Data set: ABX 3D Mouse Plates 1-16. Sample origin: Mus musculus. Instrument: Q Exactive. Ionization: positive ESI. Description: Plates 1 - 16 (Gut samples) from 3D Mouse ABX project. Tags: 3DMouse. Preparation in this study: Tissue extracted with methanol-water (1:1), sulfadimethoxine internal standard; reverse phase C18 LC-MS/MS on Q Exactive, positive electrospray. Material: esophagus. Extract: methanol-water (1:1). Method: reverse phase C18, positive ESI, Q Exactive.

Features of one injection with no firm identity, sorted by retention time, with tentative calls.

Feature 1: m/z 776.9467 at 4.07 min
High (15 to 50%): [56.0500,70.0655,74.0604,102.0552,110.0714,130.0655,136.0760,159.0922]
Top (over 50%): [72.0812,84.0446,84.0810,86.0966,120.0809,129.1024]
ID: Low-mass fragments fit 159.0922 C10H11N2+, 136.0760 C8H10NO+, 130.0655 C9H8N+, 129.1024 C6H13N2O+, 120.0809 C8H10N+, 110.0714 C5H8N3+, 102.0552 C4H8NO2+, 86.0966 C5H12N+, 84.0810 C5H10N+, 84.0446 C4H6NO+, 74.0604 C3H8NO+, 72.0812 C4H10N+, 70.0655 C4H8N+, 56.0500 C3H6N+.

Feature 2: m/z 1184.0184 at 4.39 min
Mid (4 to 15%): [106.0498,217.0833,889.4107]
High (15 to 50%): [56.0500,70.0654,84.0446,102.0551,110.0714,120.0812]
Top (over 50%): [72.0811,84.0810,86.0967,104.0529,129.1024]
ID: Low-mass fragments fit 129.1024 C6H13N2O+, 120.0812 C8H10N+, 110.0714 C5H8N3+, 106.0498 C3H8NO3+, 102.0551 C4H8NO2+, 86.0967 C5H12N+, 84.0810 C5H10N+, 84.0446 C4H6NO+, 72.0811 C4H10N+, 70.0654 C4H8N+, 56.0500 C3H6N+.

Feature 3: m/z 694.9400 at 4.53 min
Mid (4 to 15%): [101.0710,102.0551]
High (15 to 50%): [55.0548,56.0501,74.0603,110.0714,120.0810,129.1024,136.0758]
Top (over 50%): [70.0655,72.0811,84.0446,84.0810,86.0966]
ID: Low-mass fragments fit 136.0758 C8H10NO+, 129.1024 C6H13N2O+, 120.0810 C8H10N+, 110.0714 C5H8N3+, 102.0551 C4H8NO2+, 101.0710 C4H9N2O+, 86.0966 C5H12N+, 84.0810 C5H10N+, 84.0446 C4H6NO+, 74.0603 C3H8NO+, 72.0811 C4H10N+, 70.0655 C4H8N+, 56.0501 C3H6N+, 55.0548 C4H7+.

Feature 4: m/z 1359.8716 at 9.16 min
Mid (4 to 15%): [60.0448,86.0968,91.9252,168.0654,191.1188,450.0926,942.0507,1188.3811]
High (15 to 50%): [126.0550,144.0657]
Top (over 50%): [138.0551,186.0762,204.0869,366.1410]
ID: Low-mass fragments fit 144.0657 C6H10NO3+, 138.0551 C7H8NO2+, 126.0550 C6H8NO2+, 86.0968 C5H12N+, 60.0448 C2H6NO+.
